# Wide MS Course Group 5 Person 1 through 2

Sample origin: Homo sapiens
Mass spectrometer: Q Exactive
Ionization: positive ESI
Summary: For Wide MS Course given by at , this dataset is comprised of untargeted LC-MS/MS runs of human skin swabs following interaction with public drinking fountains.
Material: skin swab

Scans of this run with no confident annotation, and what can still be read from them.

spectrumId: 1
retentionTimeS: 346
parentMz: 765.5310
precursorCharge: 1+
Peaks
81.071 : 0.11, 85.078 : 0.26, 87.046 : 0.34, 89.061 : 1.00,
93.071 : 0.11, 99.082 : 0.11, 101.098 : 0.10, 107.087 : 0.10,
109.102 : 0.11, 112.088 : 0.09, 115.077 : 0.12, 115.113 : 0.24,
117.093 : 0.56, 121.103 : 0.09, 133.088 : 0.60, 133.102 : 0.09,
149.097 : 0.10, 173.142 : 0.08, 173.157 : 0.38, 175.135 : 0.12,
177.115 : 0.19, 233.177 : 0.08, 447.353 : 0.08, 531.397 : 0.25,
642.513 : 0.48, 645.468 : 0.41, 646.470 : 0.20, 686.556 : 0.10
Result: The ion is C38H78NaO13+. Another ion of the same compound would help confirm this.

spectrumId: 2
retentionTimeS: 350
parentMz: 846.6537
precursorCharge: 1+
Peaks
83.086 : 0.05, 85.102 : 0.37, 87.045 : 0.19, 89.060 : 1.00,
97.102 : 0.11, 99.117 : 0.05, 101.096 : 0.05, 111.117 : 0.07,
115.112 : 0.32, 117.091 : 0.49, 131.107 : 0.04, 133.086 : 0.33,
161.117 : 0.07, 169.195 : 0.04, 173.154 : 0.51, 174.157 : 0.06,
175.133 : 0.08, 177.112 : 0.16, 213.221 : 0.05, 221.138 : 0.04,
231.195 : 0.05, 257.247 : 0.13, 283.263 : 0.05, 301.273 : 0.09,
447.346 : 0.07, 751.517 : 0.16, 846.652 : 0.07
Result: Likely formula C43H88O14 ([M+NH4]+, ion C43H92NO14+). Likely class: Organooxygen compounds. (p = 0.90).
Fragment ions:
83.086 = C6H11+
85.102 = C6H13+
87.045 = C4H7O2+
89.060 = C4H9O2+
97.102 = C7H13+
99.117 = C7H15+
101.096 = C6H13O+
111.117 = C8H15+
115.112 = C7H15O+
117.091 = C6H13O2+
131.107 = C7H15O2+
133.086 = C6H13O3+
161.117 = C8H17O3+
169.195 = C12H25+
173.154 = C10H21O2+
175.133 = C9H19O3+
177.112 = C8H17O4+
213.221 = C14H29O+
221.138 = C10H21O5+
231.195 = C13H27O3+
257.247 = C16H33O2+
283.263 = C18H35O2+
301.273 = C18H37O3+
447.346 = C28H47O4+
846.652 = C43H92NO14+ (precursor)

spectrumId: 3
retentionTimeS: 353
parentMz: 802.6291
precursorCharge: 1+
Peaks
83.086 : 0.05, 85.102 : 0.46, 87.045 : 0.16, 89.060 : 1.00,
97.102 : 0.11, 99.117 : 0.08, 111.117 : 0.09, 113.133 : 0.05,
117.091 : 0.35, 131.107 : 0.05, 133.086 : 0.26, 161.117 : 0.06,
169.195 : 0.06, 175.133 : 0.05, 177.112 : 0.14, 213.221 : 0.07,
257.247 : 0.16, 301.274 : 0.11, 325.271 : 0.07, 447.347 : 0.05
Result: Tentatively CCCCCCCCCCCCCCCCCOCCOCCOCCOCCOCCOCCOCCOCCOCCOCCOCCOCCO or a related isomer (C41H84O13, [M+NH4]+). Likely class: Organooxygen compounds. (p = 0.52).
Fragment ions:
83.086 = C6H11+
85.102 = C6H13+
87.045 = C4H7O2+
89.060 = C4H9O2+
97.102 = C7H13+
99.117 = C7H15+
111.117 = C8H15+
113.133 = C8H17+
117.091 = C6H13O2+
131.107 = C7H15O2+
133.086 = C6H13O3+
161.117 = C8H17O3+
169.195 = C12H25+
175.133 = C9H19O3+
177.112 = C8H17O4+
213.221 = C14H29O+
257.247 = C16H33O2+
301.274 = C18H37O3+

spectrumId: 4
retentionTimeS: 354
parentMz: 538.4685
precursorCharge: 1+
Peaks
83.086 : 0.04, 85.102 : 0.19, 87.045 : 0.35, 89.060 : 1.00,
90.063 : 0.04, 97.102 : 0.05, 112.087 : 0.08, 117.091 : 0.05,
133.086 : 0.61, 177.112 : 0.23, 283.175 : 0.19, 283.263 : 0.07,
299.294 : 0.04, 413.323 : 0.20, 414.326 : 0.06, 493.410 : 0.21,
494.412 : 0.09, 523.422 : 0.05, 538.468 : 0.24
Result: Best ion formula, uncertain: C29H64NO7+. This spectrum alone may not be enough to confirm it. (p = 0.59).
Fragment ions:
83.086 = C6H11+
85.102 = C6H13+
87.045 = C4H7O2+
97.102 = C7H13+
117.091 = C6H13O2+
283.175 = C12H27O7+
283.263 = C18H35O2+
493.410 = C27H57O7+ (loss of C2H7N)
538.468 = C29H64NO7+ (precursor)
Possible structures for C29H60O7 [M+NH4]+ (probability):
CCCCCCCCCCCCCCOCC(C)OCC(C)OCC(C)OCCOCCOCCO (0.22)
none of these (0.78)

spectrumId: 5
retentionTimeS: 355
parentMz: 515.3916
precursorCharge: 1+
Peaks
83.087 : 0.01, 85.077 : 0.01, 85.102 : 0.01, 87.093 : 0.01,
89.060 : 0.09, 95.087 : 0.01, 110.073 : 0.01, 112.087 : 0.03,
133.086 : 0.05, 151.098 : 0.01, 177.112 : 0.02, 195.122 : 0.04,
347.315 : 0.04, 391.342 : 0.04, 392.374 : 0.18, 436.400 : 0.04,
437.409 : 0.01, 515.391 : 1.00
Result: Likely formula C27H56O7 ([M+Na]+, ion C27H56NaO7+). Likely class: Organooxygen compounds. Another ion of the same compound would help confirm this. (p = 0.93).
Fragment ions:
195.122 = C8H19O5+
347.315 = C20H43O4+
391.342 = C22H47O5+
515.391 = C27H56NaO7+ (precursor)

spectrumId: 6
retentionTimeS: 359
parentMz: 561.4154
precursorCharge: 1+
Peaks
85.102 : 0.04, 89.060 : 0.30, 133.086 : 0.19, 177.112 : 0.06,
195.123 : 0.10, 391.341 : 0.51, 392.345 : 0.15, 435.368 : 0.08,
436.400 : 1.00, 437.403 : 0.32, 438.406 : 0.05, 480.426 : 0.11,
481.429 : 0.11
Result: By mass alone: 133.086 C6H13O3+, 89.060 C4H9O2+. Commonly read as 133.086 (polyethylene glycol unit), 89.060 (polyethylene glycol unit), though other structures fit. No formula scored well. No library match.

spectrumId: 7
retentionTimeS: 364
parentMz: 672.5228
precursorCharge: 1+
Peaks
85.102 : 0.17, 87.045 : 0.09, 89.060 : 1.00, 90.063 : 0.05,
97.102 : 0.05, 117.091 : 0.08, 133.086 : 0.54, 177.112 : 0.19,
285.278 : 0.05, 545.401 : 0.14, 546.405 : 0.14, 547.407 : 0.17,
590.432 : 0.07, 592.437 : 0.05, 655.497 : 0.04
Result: Tentatively CCCCCCCCCCCCCCOCCOCCOCCOCCOCCOCCOCCOCCOCCOCCO or a related isomer (C34H70O11, [M+NH4]+). Likely class: Organooxygen compounds. (p = 0.52).
Fragment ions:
85.102 = C6H13+
87.045 = C4H7O2+
89.060 = C4H9O2+
97.102 = C7H13+
117.091 = C6H13O2+
133.086 = C6H13O3+
177.112 = C8H17O4+
285.278 = C18H37O2+
655.497 = C34H71O11+ (loss of NH3)
Possible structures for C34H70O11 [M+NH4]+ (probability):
CCCCCCCCCCCCCCOCCOCCOCCOCCOCCOCCOCCOCCOCCOCCO (0.38)
none of these (0.62)

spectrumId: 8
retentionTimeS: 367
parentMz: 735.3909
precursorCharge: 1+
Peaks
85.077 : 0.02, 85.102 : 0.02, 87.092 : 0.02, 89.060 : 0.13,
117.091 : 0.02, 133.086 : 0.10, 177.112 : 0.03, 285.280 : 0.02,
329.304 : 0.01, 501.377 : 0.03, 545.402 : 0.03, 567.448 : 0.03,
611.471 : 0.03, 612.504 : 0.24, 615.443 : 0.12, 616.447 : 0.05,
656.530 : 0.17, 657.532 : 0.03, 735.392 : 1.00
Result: By mass alone: 133.086 C6H13O3+, 117.091 C6H13O2+, 89.060 C4H9O2+, 87.092 C4H11N2+, 85.102 C6H13+, 85.077 C4H9N2+. Commonly read as 133.086 (polyethylene glycol unit), 89.060 (polyethylene glycol unit), though other structures fit. No formula scored well. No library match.

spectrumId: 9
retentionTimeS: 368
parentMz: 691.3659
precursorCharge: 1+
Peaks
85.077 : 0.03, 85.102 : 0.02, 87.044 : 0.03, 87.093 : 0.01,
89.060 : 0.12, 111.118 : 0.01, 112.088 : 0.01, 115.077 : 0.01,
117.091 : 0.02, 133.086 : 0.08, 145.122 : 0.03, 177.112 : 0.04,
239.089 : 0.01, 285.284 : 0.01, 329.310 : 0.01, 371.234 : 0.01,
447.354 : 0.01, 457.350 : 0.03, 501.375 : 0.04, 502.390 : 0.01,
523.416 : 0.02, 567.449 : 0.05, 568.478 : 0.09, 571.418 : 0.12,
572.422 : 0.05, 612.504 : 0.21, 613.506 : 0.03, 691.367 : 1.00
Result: By mass alone: 145.122 C8H17O2+, 133.086 C6H13O3+, 117.091 C6H13O2+, 89.060 C4H9O2+, 87.044 C4H7O2+, 85.102 C6H13+, 85.077 C4H9N2+. Commonly read as 133.086 (polyethylene glycol unit), 89.060 (polyethylene glycol unit), though other structures fit. No formula scored well. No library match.

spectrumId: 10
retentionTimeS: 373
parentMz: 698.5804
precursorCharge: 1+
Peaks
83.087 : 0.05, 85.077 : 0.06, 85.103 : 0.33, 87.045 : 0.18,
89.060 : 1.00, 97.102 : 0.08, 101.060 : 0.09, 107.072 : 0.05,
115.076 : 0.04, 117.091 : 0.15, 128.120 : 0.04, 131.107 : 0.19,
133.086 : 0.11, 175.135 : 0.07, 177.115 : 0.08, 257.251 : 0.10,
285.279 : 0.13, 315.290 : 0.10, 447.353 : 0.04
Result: Likely formula C37H76O10 ([M+NH4]+, ion C37H80NO10+). Likely class: Organooxygen compounds. (p = 0.81).
Fragment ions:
87.045 = C4H7O2+
97.102 = C7H13+
101.060 = C5H9O2+
117.091 = C6H13O2+
131.107 = C7H15O2+
285.279 = C18H37O2+
315.290 = C19H39O3+
Possible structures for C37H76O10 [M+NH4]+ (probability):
CCCCCCCCCCCCCCOCC(C)OCC(C)OCC(C)OCC(C)OCC(C)OCCOCCOCCOCCO (0.10)
none of these (0.90)

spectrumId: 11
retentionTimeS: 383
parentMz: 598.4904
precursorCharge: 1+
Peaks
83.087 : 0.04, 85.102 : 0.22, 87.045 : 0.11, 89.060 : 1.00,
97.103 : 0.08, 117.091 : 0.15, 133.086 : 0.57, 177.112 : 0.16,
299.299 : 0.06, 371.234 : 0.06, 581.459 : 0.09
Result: Tentatively CCCCCCCCCCCCCCCOCCOCCOCCOCCOCCOCCOCCOCCO or a related isomer (C31H64O9, [M+NH4]+). Likely class: Organooxygen compounds. (p = 0.68).
Fragment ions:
85.102 = C6H13+
87.045 = C4H7O2+
117.091 = C6H13O2+
Possible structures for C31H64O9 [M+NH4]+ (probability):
CCCCCCCCCCCCCCCOCCOCCOCCOCCOCCOCCOCCOCCO (0.68)
none of these (0.32)

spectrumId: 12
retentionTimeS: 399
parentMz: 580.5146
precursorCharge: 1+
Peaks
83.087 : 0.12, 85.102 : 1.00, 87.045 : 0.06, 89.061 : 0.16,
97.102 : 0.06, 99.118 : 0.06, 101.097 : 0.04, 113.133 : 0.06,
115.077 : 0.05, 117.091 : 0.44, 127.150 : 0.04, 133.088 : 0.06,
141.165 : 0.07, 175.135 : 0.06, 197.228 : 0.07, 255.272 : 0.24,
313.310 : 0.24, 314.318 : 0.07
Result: By mass alone: 117.091 C6H13O2+, 85.102 C6H13+. No formula scored well. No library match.

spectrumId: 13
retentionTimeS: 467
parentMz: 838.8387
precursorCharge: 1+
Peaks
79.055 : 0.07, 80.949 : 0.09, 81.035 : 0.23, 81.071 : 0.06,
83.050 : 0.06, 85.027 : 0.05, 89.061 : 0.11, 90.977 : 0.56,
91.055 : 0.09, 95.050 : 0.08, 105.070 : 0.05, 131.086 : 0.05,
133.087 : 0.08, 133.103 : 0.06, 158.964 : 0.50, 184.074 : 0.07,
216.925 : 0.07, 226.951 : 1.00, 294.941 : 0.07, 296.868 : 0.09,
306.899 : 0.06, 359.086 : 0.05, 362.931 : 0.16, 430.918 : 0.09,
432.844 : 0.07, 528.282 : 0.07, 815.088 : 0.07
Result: By mass alone: 131.086 C10H11+, 105.070 C8H9+. No formula scored well. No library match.

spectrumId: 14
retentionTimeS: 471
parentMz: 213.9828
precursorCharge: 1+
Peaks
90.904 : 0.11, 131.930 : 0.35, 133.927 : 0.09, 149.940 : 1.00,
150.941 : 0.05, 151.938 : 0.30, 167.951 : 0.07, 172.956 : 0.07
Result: Reads as inorganic or metal-containing ion. (p = 0.80)

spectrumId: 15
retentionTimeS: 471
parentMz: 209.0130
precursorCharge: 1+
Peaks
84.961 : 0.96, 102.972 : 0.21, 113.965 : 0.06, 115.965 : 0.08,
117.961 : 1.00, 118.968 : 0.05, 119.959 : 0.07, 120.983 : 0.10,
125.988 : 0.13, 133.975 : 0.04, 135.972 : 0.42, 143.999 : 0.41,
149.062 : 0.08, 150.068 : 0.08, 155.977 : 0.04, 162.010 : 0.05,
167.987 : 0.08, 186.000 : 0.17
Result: Reads as inorganic or metal-containing ion. (p = 0.80)

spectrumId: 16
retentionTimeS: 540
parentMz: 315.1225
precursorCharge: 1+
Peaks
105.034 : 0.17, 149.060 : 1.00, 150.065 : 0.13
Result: [M+H]+ of C18H18O5; best candidate, uncertain: Diethylene glycol dibenzoate, O=C(OCCOCCOC(=O)c1ccccc1)c1ccccc1. (p = 0.57).
Fragment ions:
105.034 = C7H5O+
149.060 = C9H9O2+
Possible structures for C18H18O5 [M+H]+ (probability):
Diethylene glycol dibenzoate, O=C(OCCOCCOC(=O)c1ccccc1)c1ccccc1 (0.57)
none of these (0.43)
